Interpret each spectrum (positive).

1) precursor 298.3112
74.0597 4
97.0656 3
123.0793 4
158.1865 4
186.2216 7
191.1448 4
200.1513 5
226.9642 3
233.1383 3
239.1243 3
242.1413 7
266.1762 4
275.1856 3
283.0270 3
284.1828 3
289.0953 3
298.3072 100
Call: Ion formula probably C19H40NO+. A better scan would help confirm this. Retention time: 10.7 min.

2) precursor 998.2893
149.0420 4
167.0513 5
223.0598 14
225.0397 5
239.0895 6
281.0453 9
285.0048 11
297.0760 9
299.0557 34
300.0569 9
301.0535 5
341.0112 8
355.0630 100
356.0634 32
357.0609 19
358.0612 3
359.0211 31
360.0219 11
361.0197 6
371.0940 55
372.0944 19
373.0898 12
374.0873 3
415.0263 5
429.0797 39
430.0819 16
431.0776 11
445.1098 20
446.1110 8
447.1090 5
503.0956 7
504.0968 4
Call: Likely siloxane background ion. A better scan would help confirm this. Retention time: 11.4 min.

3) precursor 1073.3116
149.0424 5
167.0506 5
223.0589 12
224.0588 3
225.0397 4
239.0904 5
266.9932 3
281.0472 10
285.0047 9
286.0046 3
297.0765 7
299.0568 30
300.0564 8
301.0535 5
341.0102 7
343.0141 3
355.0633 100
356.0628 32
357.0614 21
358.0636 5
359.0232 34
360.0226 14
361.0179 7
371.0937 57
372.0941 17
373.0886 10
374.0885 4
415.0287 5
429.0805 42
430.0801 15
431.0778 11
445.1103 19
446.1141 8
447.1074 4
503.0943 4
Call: Likely siloxane background ion. Retention time: 12.1 min.

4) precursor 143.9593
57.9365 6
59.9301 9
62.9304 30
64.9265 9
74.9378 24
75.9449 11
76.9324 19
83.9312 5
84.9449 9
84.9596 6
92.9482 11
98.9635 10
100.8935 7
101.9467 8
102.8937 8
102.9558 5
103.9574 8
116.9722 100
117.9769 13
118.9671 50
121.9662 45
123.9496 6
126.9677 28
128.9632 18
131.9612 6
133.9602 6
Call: Likely inorganic or metal-containing ion. Retention time: 12.2 min.

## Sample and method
Instrument: maXis
Sample: run type: blank
Tags: mouse, enteric nervous system
Accession: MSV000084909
